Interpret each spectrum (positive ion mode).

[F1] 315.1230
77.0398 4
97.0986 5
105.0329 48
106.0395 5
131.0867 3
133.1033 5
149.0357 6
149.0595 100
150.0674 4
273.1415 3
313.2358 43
Assigned ions: 149.0595 C9H9O2+, 105.0329 C7H5O+. [M+H]+ of C18H18O5, probably Diethylene glycol dibenzoate, O=C(OCCOCCOC(=O)c1ccccc1)c1ccccc1. Confidence 0.82. tR 315 s.
Possible structures for C18H18O5 [M+H]+ (probability): Diethylene glycol dibenzoate, O=C(OCCOCCOC(=O)c1ccccc1)c1ccccc1: 0.82; something else: 0.18

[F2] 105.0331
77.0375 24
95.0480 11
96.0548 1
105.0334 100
Precursor loses CO to 77.0375. The ion is C7H5O+. A better scan would help confirm this. Confidence 0.93. tR 331 s.
Possible structures for C7H4O [M+H]+ (probability): bicyclo[3.1.0]hexa-1,3,5-triene-2-carbaldehyde, O=Cc1ccc2cc1-2: 0.06; bicyclo[2.2.1]hepta-1(6),3,5-trien-2-one, O=C1C=C2C=C=C1C2: 0.03; hept-1-en-3,5-diyn-1-one, CC#CC#CC=C=O: 0.03; something else: 0.88

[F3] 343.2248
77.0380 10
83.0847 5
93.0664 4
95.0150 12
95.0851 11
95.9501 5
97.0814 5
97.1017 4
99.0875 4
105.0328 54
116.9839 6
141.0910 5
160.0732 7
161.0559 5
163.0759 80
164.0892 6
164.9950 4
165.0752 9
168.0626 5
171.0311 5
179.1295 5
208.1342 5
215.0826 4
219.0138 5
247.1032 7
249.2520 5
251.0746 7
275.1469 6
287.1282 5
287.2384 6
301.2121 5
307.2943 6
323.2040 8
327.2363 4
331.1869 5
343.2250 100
Low-mass fragments fit 141.0910 C8H13O2+, 97.1017 C7H13+, 95.0851 C7H11+, 83.0847 C6H11+, 77.0380 C6H5+. Formula: undetermined. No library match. tR 311 s.

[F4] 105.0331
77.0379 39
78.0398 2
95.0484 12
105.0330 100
Precursor loses CO to 77.0379. The ion is C7H5O+. A better scan would help confirm this. Confidence 0.92. tR 329 s.
Possible structures for C7H4O [M+H]+ (probability): bicyclo[3.1.0]hexa-1,3,5-triene-2-carbaldehyde, O=Cc1ccc2cc1-2: 0.06; bicyclo[2.2.1]hepta-1(6),3,5-trien-2-one, O=C1C=C2C=C=C1C2: 0.03; hept-1-en-3,5-diyn-1-one, CC#CC#CC=C=O: 0.03; something else: 0.88

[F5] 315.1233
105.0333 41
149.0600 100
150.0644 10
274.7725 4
[M+H]+ of C18H18O5, probably Diethylene glycol dibenzoate, O=C(OCCOCCOC(=O)c1ccccc1)c1ccccc1. A better scan would help confirm this. Confidence 0.86. tR 323 s.
Possible structures for C18H18O5 [M+H]+ (probability): Diethylene glycol dibenzoate, O=C(OCCOCCOC(=O)c1ccccc1)c1ccccc1: 0.86; something else: 0.14

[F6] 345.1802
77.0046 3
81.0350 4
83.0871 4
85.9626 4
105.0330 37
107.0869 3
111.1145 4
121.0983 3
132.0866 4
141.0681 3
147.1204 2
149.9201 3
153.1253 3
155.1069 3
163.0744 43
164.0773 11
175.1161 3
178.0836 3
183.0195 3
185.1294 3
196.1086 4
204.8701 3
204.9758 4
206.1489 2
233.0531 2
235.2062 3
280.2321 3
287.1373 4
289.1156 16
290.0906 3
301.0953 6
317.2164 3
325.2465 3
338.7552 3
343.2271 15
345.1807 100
Precursor loses C4H8 to 289.1156. [M+Na]+ of C15H31O5P; best candidate, uncertain: butyl 3-dibutoxyphosphorylpropanoate, CCCCOC(=O)CCP(=O)(OCCCC)OCCCC. Class: Organic phosphonic acids and derivatives. This ion alone may not settle the call. Confidence 0.68. tR 309 s.

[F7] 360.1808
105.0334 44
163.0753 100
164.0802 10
Likely Di(propylene glycol) dibenzoate, CC(COCC(C)OC(=O)c1ccccc1)OC(=O)c1ccccc1 or a close isomer (C20H22O5, [M+NH4]+). Confidence 0.83. tR 325 s.
Possible structures for C20H22O5 [M+NH4]+ (probability): Di(propylene glycol) dibenzoate, CC(COCC(C)OC(=O)c1ccccc1)OC(=O)c1ccccc1: 0.31; 2-(2-benzoyloxypropoxy)propyl benzoate, CC(COC(=O)c1ccccc1)OCC(C)OC(=O)c1ccccc1: 0.14; 2-(1-benzoyloxypropan-2-yloxy)propyl benzoate, CC(COC(=O)c1ccccc1)OC(C)COC(=O)c1ccccc1: 0.06; 3-(3-benzoyloxypropoxy)propyl benzoate, O=C(OCCCOCCCOC(=O)c1ccccc1)c1ccccc1: 0.04; something else: 0.45

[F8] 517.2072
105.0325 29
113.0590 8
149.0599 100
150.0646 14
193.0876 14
Peaks explained: 149.0599 C9H9O2+, 113.0590 C6H9O2+, 105.0325 C7H5O+. Tentative composition C27H33O10+. Confidence 0.90. tR 308 s.
Possible structures for C27H32O10 [M+H]+ (probability): O=C(CCCC(=O)OCCOCCOC(=O)c1ccccc1)OCCOCCOC(=O)c1ccccc1 (in silico): 0.15; CC(C)(C(=O)OCCOCCOC(=O)c1ccccc1)C(=O)OCCOCCOC(=O)c1ccccc1 (in silico): 0.03; something else: 0.82

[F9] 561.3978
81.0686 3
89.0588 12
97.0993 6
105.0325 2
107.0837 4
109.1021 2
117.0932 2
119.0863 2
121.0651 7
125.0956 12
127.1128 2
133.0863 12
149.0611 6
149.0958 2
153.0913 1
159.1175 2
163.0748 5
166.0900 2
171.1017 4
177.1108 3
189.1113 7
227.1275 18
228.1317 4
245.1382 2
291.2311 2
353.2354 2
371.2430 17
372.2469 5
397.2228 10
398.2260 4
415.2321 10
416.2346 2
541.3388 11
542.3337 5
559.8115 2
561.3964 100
Ion C28H58NaO9+, likely [M+Na]+ of C28H58O9; structure open. A better scan would help confirm this. Confidence 0.81. tR 344 s.
Possible structures for C28H58O9 [M+Na]+ (probability): Octaethylene glycol monododecyl ether, CCCCCCCCCCCCOCCOCCOCCOCCOCCOCCOCCOCCO: 0.37; something else: 0.63

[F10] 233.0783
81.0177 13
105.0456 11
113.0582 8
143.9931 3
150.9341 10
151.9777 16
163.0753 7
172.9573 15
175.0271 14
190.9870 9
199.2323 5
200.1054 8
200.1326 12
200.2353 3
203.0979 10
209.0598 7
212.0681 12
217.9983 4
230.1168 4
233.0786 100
Tentative composition C11H14NaO4+. A better scan would help confirm this. tR 311 s.

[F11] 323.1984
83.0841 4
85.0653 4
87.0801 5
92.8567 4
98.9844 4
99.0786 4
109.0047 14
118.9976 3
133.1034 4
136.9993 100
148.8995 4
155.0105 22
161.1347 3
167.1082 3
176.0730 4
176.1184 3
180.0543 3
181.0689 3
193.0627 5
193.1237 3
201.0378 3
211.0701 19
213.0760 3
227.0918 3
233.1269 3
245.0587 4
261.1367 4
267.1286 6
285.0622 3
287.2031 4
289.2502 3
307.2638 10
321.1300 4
Tentative composition C15H32O5P+. Confidence 0.63. tR 311 s.
Possible structures for C15H31O5P [M+H]+ (probability): (1-dodecoxy-1-oxopropan-2-yl)phosphonic acid, CCCCCCCCCCCCOC(=O)C(C)P(=O)(O)O: 0.11; butyl 3-[bis[(2-methylpropan-2-yl)oxy]phosphoryl]propanoate, CCCCOC(=O)CCP(=O)(OC(C)(C)C)OC(C)(C)C: 0.05; butyl 3-dibutoxyphosphorylpropanoate, CCCCOC(=O)CCP(=O)(OCCCC)OCCCC: 0.03; something else: 0.81

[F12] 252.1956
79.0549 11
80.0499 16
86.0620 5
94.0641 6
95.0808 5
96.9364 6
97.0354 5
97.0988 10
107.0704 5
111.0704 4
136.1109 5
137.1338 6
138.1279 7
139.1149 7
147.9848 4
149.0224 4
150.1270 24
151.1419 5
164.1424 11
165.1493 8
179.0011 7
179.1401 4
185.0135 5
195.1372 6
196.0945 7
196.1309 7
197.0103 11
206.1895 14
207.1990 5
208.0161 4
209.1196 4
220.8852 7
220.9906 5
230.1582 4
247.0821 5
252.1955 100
Precursor loses CH2O2 to 206.1895. The ion is C15H26NO2+. tR 325 s.

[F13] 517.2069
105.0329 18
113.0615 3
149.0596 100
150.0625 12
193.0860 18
Main product ions: 193.0860 C11H13O3+, 149.0596 C9H9O2+, 105.0329 C7H5O+. Tentative composition C27H33O10+. Class: Benzene and substituted derivatives. Confidence 0.90. tR 309 s.
Possible structures for C27H32O10 [M+H]+ (probability): O=C(CCCC(=O)OCCOCCOC(=O)c1ccccc1)OCCOCCOC(=O)c1ccccc1 (in silico): 0.15; CC(C)(C(=O)OCCOCCOC(=O)c1ccccc1)C(=O)OCCOCCOC(=O)c1ccccc1 (in silico): 0.03; something else: 0.82

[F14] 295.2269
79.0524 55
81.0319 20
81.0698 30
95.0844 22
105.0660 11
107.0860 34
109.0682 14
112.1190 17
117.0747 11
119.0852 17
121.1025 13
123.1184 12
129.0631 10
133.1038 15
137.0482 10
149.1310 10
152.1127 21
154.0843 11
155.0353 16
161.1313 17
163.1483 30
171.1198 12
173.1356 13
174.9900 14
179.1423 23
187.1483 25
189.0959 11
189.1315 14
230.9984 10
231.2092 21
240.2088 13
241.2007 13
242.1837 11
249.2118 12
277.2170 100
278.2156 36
Precursor loses CH2O2 + H2O to 231.2092. The ion is C18H31O3+. Some main peaks are unassigned, so the spectrum may be mixed. tR 335 s.

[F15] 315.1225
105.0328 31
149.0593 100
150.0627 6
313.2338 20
[M+H]+ of C18H18O5, probably Diethylene glycol dibenzoate, O=C(OCCOCCOC(=O)c1ccccc1)c1ccccc1. Confidence 0.81. tR 314 s.
Possible structures for C18H18O5 [M+H]+ (probability): Diethylene glycol dibenzoate, O=C(OCCOCCOC(=O)c1ccccc1)c1ccccc1: 0.81; something else: 0.19

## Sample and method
Organism or sample type: Homo sapiens
Acquired on: maXis
Treatment: antibiotic use within <1 month
Clinical group: vaginal birth
Material: stool
Extract: 90% EtOH
Study: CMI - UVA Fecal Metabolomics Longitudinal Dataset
